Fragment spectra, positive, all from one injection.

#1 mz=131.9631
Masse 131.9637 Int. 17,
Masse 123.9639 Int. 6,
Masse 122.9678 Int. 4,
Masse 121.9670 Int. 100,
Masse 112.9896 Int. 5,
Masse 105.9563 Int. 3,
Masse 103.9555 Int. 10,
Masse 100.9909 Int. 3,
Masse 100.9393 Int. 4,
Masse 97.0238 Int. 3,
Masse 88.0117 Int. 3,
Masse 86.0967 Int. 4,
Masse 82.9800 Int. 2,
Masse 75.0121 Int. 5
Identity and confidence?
Reads as inorganic or metal-containing ion. tR 491 s.

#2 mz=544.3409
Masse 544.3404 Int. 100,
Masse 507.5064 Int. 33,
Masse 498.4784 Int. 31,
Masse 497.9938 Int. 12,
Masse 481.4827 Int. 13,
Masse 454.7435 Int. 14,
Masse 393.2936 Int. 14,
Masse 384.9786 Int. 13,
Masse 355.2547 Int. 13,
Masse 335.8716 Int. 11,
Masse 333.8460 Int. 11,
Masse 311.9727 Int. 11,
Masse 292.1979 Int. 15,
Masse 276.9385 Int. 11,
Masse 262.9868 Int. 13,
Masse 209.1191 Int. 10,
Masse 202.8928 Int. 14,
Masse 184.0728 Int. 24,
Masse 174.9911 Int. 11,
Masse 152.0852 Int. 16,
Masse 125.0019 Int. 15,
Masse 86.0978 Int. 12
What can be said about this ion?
Peaks explained: 209.1191 C12H17O3+, 86.0978 C5H12N+. Tentative composition C28H51NO7P+. tR 491 s.

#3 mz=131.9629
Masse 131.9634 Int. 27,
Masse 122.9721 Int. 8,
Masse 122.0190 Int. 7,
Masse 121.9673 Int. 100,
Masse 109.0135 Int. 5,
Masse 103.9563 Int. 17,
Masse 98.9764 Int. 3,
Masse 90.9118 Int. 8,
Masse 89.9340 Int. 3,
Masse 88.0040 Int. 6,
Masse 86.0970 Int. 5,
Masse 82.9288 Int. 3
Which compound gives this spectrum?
Reads as inorganic or metal-containing ion. tR 492 s.

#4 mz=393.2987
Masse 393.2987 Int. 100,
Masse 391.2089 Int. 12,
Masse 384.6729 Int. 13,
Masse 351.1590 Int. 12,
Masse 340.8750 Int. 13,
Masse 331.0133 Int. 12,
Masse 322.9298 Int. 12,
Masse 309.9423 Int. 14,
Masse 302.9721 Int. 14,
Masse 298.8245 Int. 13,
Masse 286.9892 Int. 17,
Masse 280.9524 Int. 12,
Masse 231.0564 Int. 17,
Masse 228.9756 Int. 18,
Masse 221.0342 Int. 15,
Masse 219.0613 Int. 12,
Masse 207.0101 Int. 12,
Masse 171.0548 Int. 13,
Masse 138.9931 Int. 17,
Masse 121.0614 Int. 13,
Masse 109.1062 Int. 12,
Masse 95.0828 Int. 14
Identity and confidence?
Tentative composition C22H42NaO4+. This ion alone may not settle the call. Some main peaks are unassigned, so the spectrum may be mixed. tR 493 s.

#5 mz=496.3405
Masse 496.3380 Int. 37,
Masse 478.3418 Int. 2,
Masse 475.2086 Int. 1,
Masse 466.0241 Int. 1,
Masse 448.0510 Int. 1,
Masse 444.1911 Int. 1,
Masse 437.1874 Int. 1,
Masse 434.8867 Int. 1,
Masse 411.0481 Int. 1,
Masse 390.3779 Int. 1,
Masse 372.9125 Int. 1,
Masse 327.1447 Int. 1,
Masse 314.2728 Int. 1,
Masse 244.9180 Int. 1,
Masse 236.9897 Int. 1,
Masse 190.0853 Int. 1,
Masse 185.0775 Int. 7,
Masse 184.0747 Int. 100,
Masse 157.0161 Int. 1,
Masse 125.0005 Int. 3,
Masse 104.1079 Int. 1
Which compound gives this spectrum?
The ion is C24H51NO7P+. A better scan would help confirm this. tR 494 s.

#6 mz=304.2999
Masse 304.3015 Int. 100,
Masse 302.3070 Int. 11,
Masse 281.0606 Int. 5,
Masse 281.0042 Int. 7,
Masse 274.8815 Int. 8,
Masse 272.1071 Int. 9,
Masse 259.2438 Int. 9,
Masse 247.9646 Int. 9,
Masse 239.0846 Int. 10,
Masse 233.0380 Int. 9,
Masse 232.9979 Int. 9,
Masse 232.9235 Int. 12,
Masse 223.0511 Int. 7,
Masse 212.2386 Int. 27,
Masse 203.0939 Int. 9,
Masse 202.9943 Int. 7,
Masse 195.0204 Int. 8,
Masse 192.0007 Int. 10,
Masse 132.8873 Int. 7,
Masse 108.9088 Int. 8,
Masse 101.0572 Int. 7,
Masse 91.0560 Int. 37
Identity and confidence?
Neutral losses: C2H7N to 259.2438. Main product ions: 259.2438 C19H31+, 212.2386 C14H30N+. Tentative composition C21H38N+. tR 496 s.

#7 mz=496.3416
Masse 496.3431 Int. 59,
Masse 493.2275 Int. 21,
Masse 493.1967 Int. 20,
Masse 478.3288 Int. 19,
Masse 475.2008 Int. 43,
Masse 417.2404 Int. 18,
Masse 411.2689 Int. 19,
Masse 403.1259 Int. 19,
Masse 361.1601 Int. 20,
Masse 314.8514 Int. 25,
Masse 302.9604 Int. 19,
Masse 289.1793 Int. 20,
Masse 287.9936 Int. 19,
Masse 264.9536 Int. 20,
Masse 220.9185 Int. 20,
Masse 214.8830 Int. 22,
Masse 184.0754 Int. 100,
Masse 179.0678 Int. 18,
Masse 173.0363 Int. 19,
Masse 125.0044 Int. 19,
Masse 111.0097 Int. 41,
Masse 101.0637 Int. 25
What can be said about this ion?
Main product ions: 411.2689 C23H40O4P+, 184.0754 C5H15NO4P+, 173.0363 C7H10O3P+. Tentative composition C24H51NO7P+. Some main peaks are unassigned, so the spectrum may be mixed. tR 497 s.

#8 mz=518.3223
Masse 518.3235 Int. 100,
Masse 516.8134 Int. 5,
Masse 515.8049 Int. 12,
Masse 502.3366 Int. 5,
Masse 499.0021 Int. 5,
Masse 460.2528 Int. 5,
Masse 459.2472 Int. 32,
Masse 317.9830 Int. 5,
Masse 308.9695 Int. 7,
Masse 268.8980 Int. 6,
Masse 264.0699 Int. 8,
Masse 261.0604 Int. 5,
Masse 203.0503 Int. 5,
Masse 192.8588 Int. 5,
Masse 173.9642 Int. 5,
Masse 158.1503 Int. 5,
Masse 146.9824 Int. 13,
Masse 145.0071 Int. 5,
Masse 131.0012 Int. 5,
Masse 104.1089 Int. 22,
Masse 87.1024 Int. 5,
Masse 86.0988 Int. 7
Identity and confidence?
The ion is C24H50NNaO7P+. tR 503 s.

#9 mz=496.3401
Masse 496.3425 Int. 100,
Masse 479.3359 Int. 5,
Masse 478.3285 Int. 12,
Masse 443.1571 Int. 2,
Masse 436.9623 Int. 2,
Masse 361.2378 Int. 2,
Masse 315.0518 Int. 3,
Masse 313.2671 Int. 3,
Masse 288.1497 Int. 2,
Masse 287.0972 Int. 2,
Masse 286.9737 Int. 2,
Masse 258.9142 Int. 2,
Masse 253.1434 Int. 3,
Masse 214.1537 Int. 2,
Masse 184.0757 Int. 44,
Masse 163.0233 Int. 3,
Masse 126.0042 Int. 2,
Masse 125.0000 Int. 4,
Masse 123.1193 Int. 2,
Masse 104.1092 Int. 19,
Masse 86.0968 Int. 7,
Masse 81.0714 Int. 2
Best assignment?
Main product ions: 125.0000 C2H6O4P+, 86.0968 C5H12N+, 81.0714 C6H9+. The ion is C24H51NO7P+. tR 505 s.

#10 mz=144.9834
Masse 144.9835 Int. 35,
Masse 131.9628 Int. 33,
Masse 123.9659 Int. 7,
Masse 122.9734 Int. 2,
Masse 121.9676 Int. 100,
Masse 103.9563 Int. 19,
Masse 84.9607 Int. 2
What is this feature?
Probably not a sample metabolite as such: chromium adduct ion, CrC2H7NO3+. A better scan would help confirm this. tR 515 s.

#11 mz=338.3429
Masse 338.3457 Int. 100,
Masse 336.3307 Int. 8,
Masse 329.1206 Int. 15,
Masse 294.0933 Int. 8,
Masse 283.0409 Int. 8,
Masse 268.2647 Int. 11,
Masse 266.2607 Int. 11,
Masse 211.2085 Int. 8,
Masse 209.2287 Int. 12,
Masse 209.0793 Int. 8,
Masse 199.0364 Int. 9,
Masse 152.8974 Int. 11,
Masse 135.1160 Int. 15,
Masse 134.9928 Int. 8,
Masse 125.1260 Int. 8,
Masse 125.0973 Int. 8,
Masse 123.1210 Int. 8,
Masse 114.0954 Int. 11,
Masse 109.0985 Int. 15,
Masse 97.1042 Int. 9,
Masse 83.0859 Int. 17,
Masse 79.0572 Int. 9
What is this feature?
Fragment formulas: 268.2647 C17H34NO+, 209.2287 C15H29+, 125.0973 C8H13O+, 83.0859 C6H11+. Tentative composition C22H44NO+. tR 515 s.

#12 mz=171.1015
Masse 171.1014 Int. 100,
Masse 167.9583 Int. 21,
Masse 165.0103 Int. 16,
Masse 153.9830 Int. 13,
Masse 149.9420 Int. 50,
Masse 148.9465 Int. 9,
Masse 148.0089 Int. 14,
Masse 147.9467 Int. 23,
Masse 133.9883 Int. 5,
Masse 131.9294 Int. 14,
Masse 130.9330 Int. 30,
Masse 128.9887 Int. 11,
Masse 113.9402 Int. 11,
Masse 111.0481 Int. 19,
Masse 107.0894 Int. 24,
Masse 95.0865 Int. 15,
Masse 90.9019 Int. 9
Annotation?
Tentative composition C9H15O3+. This spectrum alone may not be enough to confirm it. Some main peaks are unassigned, so the spectrum may be mixed. tR 515 s.

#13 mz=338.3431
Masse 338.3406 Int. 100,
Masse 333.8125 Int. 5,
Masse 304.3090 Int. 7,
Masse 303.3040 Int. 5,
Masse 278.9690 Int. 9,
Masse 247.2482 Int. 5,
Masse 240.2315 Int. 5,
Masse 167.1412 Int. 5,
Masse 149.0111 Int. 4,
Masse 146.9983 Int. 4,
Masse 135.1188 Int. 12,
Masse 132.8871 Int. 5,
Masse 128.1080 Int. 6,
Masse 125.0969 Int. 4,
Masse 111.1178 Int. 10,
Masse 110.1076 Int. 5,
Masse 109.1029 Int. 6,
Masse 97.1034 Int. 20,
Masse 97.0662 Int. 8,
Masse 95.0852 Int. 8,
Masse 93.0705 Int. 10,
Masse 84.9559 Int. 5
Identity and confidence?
No formula scored well. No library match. tR 516 s.

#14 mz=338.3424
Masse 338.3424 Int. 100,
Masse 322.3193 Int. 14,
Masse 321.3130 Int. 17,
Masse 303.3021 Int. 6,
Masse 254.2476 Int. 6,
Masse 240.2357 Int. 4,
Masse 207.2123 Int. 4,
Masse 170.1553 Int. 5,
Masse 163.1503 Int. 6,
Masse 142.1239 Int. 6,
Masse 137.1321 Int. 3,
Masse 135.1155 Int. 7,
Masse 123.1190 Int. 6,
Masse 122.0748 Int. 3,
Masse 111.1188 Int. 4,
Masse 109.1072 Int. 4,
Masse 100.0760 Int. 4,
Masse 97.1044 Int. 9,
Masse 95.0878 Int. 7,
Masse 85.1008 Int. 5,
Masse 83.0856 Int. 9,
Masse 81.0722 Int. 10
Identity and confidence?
Peaks explained: 170.1553 C10H20NO+, 142.1239 C8H16NO+, 85.1008 C6H13+, 83.0856 C6H11+. The ion is C22H44NO+. tR 517 s.

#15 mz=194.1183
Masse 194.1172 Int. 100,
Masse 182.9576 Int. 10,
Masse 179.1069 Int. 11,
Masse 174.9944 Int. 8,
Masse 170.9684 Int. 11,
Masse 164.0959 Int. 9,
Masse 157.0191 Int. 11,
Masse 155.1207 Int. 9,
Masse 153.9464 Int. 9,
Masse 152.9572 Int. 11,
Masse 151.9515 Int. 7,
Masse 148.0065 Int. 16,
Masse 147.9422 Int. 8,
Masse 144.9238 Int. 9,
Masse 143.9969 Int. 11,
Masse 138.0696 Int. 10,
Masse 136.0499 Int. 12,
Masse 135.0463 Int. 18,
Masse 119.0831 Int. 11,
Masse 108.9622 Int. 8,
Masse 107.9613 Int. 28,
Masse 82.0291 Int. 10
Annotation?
Neutral losses: C3H9N to 135.0463. No formula scored well. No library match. tR 517 s.

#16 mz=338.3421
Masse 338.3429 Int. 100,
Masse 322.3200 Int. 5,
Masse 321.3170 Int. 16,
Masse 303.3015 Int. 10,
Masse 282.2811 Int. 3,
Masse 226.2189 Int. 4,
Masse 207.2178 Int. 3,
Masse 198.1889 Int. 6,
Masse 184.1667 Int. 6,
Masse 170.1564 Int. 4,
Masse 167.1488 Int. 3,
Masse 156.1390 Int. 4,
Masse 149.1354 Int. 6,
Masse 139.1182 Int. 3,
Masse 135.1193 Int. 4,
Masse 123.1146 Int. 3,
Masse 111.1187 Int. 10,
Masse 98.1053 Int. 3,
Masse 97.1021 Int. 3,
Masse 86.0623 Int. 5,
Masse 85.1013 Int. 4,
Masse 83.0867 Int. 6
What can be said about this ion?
Neutral losses: NH3 to 321.3170, C4H8 to 282.2811. Fragment formulas: 321.3170 C22H41O+, 83.0867 C6H11+. Likely formula C22H43NO ([M+H]+, ion C22H44NO+). tR 518 s.

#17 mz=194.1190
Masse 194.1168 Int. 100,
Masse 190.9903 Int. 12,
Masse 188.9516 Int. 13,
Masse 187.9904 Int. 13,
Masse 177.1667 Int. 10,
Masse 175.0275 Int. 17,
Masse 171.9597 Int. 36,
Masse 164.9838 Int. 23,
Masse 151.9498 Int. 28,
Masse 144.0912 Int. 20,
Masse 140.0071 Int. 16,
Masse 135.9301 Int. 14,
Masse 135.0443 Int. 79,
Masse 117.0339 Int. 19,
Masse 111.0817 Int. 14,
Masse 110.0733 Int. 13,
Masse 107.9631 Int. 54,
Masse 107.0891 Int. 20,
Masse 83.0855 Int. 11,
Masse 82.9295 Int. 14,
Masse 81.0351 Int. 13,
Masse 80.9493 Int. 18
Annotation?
No formula scored well. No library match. tR 520 s.

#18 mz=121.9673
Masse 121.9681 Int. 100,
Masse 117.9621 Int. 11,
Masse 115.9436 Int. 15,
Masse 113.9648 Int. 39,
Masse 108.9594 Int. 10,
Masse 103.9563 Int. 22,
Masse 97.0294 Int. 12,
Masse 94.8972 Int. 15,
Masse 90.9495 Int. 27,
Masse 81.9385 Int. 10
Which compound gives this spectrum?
Reads as inorganic or metal-containing ion. tR 522 s.

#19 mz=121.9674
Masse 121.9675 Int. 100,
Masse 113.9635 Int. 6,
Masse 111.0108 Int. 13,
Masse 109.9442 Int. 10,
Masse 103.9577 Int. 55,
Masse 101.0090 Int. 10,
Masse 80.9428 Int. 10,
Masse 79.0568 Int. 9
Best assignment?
Reads as inorganic or metal-containing ion. tR 522 s.

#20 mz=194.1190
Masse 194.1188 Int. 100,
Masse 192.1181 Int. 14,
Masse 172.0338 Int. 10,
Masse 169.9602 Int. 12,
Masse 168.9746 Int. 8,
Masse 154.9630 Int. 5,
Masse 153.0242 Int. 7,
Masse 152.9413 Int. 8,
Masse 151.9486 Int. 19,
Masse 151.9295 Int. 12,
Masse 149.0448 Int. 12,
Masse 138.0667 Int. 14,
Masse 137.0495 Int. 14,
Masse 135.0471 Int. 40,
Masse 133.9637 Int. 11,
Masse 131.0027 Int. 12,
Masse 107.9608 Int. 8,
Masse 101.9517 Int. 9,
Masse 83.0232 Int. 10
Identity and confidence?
Neutral losses: C3H9N to 135.0471. No formula scored well. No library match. tR 523 s.

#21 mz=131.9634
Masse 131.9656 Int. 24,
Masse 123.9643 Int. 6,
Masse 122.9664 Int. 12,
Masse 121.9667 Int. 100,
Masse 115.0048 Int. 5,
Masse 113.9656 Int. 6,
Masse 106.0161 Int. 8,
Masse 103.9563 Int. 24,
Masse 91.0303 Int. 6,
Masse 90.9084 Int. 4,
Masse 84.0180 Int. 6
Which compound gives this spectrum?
Reads as inorganic or metal-containing ion. tR 523 s.

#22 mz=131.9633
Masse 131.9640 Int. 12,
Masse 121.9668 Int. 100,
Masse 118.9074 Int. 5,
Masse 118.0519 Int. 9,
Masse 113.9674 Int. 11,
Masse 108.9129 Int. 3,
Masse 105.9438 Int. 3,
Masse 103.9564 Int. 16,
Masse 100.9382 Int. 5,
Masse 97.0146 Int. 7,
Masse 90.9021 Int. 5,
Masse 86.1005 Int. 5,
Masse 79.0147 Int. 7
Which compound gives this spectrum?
Reads as inorganic or metal-containing ion. tR 524 s.

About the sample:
Organism or sample type: Mus musculus
Instrument: maXis 4G
Extract: methanol
Material: peripheral blood plasma
Dose: 10x dilution
Setting: specific-pathogen-free
Dataset: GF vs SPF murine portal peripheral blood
